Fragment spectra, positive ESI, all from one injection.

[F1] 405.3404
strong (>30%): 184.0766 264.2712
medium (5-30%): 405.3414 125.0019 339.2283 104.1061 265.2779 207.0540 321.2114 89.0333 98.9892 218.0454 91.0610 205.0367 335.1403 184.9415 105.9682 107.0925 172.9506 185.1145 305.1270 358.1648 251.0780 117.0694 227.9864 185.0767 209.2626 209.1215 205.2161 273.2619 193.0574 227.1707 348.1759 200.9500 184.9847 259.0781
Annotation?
Low-mass fragments fit 117.0694 C9H9+, 104.1061 C5H14NO+. Retention 565 s.

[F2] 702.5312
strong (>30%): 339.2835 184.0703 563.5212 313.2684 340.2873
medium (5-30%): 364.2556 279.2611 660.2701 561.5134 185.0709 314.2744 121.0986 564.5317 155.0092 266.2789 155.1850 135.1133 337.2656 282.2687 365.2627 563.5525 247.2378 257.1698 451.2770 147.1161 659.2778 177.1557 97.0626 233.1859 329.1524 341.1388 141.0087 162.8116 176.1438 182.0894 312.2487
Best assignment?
Neutral losses: C2H8NO4P to 561.5134. Low-mass fragments fit 147.1161 C11H15+. Retention 593 s.

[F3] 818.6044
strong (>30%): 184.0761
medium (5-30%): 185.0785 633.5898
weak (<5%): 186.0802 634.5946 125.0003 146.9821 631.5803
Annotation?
Ion C48H85NO7P+, likely [M+H]+ of C48H84NO7P; structure open. Class: Glycerophospholipids. Confidence 0.85. Retention 671 s.

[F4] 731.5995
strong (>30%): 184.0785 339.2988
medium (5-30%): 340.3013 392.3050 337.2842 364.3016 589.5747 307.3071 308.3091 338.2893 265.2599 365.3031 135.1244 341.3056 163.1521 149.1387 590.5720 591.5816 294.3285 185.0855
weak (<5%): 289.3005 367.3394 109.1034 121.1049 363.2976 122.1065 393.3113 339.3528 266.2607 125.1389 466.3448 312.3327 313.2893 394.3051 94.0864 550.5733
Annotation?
Ion formula probably C41H84N2O6P+. A better scan would help confirm this. Retention 756 s.

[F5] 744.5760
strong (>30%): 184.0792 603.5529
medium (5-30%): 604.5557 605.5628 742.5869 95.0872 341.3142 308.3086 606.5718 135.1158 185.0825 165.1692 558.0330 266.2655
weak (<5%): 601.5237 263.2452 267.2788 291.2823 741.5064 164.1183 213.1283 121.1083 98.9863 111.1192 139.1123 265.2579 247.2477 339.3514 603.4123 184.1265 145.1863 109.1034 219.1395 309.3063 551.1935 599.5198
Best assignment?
Neutral losses: C2H8NO4P to 603.5529. Low-mass fragments fit 135.1158 C10H15+. Retention 769 s.

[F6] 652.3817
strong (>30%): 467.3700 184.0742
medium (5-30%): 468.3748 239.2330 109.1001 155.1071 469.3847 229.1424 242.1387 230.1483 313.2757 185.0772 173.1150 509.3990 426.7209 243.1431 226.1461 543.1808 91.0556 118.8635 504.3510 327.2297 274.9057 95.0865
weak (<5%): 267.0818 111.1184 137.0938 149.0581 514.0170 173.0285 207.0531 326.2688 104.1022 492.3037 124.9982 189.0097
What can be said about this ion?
Probably PS 25:1;O, C31H58NO11P, as [M+H]+. Confidence 0.85. Retention 433 s.
Peaks:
109.1001 C8H13+
124.9982 C2H6O4P+
149.0581 C9H9O2+
155.1071 C9H15O2+
173.0285 C3H9O8+
229.1424 C12H21O4+
242.1387 C12H20NO4+
326.2688 C19H36NO3+
467.3700 C28H51O5+
469.3847 C28H53O5+
492.3037 C24H47NO7P+
504.3510 C26H50NO8+

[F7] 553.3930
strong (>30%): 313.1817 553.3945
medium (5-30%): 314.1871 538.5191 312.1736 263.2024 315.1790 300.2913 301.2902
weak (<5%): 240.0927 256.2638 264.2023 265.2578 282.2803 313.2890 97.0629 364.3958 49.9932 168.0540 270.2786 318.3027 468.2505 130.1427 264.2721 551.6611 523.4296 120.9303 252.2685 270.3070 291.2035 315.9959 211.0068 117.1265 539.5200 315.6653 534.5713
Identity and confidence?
Ion formula probably C30H58NaO5S+. Confidence 0.67. Retention 740 s.
Peaks:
263.2024 C14H31O2S+
301.2902 C19H41S+
313.1817 C17H29O3S+
313.2890 C20H41S+
Structure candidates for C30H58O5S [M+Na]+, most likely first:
Didodecyl 3,3'-sulphinylbispropionate, CCCCCCCCCCCCOC(=O)CC[S+]([O-])CCC(=O)OCCCCCCCCCCCC 0.25
something else 0.75

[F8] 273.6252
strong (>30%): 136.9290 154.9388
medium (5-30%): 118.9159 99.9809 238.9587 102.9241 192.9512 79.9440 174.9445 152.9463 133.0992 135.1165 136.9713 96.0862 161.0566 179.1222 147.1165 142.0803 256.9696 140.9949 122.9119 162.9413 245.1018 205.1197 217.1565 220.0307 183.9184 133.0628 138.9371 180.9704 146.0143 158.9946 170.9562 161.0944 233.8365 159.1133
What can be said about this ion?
No annotation. Retention 392 s.

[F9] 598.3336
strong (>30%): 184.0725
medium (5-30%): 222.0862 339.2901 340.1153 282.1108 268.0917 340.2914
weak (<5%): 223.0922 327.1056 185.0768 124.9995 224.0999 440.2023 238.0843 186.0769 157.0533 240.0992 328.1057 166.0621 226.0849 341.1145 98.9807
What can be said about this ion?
Ion formula probably C27H53NO11P+. Another ion of the same compound would help confirm this. Confidence 0.65. Retention 348 s.
Peaks:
222.0862 C12H14O4+•
268.0917 C9H19NO6P+
327.1056 C15H19O8+
340.1153 C12H23NO8P+

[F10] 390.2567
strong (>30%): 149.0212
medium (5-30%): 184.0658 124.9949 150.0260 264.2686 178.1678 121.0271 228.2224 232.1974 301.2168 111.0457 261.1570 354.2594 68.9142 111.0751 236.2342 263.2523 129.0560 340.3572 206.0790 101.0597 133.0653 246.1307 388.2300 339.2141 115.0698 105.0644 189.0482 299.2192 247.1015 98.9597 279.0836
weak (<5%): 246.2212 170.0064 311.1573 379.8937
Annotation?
Low-mass fragments fit 105.0644 C3H9N2O2+, 101.0597 C5H9O2+. Retention 668 s.

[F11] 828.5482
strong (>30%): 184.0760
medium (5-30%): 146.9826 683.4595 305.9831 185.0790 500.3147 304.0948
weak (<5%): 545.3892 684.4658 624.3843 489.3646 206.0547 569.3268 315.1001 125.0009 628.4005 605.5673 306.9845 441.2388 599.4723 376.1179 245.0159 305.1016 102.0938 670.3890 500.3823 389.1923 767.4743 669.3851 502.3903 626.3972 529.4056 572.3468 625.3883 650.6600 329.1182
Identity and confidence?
Ion formula probably C48H79NO8P+. Class: Glycerophospholipids. Confidence 0.76. Retention 667 s.
Peaks:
146.9826 C4H4O4P+
315.1001 C21H15O3+
500.3147 C26H47NO6P+

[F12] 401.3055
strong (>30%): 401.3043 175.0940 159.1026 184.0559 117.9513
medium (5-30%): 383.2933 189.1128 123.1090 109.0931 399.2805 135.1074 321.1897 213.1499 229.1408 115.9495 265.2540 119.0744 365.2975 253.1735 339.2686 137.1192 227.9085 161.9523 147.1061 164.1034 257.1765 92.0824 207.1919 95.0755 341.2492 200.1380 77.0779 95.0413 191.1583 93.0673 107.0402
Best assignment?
Ion formula probably C26H41O3+. Much of the strong signal is not assigned to this ion. Retention 577 s.

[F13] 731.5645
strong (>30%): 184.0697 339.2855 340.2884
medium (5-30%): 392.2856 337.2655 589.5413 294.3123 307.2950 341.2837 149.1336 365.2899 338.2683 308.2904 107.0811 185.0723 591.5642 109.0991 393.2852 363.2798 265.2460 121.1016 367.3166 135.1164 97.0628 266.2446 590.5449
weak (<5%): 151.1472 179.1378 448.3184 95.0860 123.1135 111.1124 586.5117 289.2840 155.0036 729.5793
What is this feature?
Low-mass fragments fit 135.1164 C10H15+, 121.1016 C9H13+. Retention 754 s.

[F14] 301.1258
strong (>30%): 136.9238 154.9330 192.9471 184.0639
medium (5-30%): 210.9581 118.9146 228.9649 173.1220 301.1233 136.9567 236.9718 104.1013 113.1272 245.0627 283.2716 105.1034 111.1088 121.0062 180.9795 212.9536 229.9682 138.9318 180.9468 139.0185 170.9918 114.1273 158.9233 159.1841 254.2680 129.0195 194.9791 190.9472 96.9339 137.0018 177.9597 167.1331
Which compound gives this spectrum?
Neutral losses: C4H8 to 245.0627. Low-mass fragments fit 114.1273 C7H16N+. Retention 406 s.

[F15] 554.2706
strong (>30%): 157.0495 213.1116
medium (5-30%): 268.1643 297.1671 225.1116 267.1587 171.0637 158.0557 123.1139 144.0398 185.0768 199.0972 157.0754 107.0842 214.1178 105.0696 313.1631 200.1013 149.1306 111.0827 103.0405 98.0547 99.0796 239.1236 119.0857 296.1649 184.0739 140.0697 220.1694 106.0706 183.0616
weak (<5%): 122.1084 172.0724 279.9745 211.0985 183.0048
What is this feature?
Low-mass fragments fit 157.0754 C10H9N2+, 119.0857 C9H11+, 105.0696 C8H9+. Retention 322 s.

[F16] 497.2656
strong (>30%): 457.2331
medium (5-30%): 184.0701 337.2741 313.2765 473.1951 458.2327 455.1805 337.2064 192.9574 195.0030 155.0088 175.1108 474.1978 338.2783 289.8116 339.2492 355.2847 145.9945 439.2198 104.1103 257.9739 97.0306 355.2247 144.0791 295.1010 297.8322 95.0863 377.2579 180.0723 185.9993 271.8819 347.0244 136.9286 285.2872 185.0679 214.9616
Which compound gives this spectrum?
Unassigned. Retention 337 s.

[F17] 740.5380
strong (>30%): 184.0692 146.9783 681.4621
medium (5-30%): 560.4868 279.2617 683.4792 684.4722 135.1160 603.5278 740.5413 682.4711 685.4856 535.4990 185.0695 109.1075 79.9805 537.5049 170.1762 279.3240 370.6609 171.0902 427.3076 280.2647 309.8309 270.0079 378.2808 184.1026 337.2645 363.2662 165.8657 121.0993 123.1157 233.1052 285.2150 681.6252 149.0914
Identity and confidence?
Neutral losses: C4H8 to 684.4722, C3H9N to 681.4621. Low-mass fragments fit 149.0914 C5H13N2O3+, 135.1160 C10H15+, 123.1157 C9H15+. Retention 613 s.

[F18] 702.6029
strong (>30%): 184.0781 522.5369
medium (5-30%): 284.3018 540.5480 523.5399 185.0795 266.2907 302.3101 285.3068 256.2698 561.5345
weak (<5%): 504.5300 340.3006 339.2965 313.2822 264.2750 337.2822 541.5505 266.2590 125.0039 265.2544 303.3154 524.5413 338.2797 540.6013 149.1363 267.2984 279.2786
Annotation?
Neutral losses: C6H10O5 to 540.5480, C6H12O6 to 522.5369. Retention 704 s.

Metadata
Organism: Homo sapiens
Instrument: maXis
Run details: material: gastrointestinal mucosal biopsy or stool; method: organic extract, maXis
Study: Human dataset
Keywords: Human, Gastrointestinal tract
Repository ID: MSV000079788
